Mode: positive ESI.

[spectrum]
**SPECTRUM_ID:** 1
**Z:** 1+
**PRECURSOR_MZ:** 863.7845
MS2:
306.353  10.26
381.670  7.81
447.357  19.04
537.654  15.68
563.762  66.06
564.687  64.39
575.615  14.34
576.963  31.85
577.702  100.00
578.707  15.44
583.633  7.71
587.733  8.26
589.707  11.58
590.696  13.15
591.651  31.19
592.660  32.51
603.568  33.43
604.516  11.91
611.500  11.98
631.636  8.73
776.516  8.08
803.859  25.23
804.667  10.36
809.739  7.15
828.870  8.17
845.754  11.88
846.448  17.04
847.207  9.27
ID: Best ion formula, uncertain: C53H103N2O6+. This ion alone may not settle the call. Observed at 1670 s.

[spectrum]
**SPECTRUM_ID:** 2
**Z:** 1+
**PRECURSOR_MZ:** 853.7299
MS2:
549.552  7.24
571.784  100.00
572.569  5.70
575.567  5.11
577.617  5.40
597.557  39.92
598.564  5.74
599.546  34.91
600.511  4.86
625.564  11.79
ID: Composition C53H98NaO6+; not identified further. This scan alone may not settle the call. Much of the strong signal is not assigned to this ion. Observed at 1672 s.

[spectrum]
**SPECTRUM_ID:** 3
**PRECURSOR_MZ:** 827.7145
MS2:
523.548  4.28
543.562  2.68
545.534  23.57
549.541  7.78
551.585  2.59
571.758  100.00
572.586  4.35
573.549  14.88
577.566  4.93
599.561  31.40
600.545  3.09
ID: Best ion formula, uncertain: C51H96NaO6+. This scan alone may not settle the call. Observed at 1672 s.

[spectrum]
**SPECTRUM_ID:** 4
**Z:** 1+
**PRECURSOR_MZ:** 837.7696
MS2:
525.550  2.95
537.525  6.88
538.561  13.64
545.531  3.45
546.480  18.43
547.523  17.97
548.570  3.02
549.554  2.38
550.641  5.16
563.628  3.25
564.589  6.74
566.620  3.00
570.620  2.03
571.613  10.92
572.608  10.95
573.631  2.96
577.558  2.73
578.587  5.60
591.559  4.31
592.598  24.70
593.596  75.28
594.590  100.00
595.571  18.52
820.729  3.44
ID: Best ion formula, uncertain: C51H101N2O6+. This ion alone may not settle the call. Observed at 1672 s.

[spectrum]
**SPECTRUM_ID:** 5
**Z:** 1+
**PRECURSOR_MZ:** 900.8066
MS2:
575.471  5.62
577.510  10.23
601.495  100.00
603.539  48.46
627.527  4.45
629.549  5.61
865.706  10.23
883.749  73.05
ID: Composition C57H106NO6+; not identified further. Much of the strong signal is not assigned to this ion. Observed at 1674 s.

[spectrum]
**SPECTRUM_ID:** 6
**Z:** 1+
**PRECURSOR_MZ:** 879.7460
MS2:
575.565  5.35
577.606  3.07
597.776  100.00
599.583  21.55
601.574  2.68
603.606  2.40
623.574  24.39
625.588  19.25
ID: Composition C55H100NaO6+; not identified further. This scan alone may not settle the call. Much of the strong signal is not assigned to this ion. Observed at 1674 s.

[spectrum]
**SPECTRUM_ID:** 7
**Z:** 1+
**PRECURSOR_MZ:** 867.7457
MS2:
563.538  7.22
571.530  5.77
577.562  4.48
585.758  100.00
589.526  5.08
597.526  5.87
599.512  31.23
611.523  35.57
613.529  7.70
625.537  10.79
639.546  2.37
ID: Composition C54H100NaO6+; not identified further. This scan alone may not settle the call. Much of the strong signal is not assigned to this ion. Observed at 1682 s.

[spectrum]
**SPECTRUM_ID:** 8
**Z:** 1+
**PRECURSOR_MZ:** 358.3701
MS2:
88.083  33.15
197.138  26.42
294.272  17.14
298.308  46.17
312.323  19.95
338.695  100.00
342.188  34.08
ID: Best ion formula, uncertain: C22H48NO2+. Much of the strong signal is not assigned to this ion. Observed at 1684 s.

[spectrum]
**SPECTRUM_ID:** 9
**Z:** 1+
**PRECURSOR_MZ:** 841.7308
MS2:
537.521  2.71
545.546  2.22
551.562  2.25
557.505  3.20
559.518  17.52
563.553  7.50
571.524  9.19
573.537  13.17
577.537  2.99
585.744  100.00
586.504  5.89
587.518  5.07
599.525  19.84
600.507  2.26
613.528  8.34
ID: Composition C52H98NaO6+; not identified further. This scan alone may not settle the call. Much of the strong signal is not assigned to this ion. Observed at 1684 s.

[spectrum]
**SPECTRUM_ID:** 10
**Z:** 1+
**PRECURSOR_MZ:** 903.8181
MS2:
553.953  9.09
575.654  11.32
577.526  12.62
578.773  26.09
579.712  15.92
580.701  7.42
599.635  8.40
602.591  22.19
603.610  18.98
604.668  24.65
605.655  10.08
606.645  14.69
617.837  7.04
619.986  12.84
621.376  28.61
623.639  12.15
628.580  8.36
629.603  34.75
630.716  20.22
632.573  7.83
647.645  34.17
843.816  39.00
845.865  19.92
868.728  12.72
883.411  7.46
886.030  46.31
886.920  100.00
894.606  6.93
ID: Best ion formula, uncertain: C56H107N2O6+. This ion alone may not settle the call. Observed at 1685 s.

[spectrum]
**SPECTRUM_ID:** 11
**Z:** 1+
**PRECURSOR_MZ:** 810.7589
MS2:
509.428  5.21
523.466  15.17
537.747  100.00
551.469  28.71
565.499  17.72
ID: Best ion formula, uncertain: C50H100NO6+. Observed at 1686 s.

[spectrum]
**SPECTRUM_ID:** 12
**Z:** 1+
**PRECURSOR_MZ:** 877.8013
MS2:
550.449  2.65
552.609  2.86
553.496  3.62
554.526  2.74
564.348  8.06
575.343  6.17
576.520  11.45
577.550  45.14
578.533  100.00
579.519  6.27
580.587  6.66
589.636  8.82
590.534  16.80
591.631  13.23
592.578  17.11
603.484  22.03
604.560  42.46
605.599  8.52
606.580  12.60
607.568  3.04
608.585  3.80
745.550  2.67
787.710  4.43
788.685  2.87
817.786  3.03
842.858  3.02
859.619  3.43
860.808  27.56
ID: Best ion formula, uncertain: C54H105N2O6+. This scan alone may not settle the call. Observed at 1687 s.

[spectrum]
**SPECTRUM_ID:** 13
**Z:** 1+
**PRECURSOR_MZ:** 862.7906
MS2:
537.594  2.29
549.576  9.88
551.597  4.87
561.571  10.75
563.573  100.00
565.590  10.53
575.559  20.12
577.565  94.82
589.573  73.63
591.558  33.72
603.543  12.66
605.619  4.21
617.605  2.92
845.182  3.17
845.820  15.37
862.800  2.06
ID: Best ion formula, uncertain: C54H104NO6+. Observed at 1688 s.

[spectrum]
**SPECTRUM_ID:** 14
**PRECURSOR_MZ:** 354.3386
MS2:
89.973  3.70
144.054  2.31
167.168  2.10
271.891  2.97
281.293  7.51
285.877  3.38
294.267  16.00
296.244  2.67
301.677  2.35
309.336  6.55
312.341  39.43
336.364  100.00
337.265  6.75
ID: Best ion formula, uncertain: C22H44NO2+. Much of the strong signal is not assigned to this ion. Observed at 1689 s.

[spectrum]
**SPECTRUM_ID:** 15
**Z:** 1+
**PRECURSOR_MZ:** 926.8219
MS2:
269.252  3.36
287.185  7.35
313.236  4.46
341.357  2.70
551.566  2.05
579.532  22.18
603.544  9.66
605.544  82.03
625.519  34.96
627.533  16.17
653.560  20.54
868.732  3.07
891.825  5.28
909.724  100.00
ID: Composition C59H108NO6+; not identified further. This scan alone may not settle the call. Much of the strong signal is not assigned to this ion. Observed at 1690 s.

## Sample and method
Source: Homo sapiens
Instrument: LTQ Orbitrap Velos
Strain: HEK293T
Time: 48 h
Treatment: viral protein E plasmid
Material: cells
Project: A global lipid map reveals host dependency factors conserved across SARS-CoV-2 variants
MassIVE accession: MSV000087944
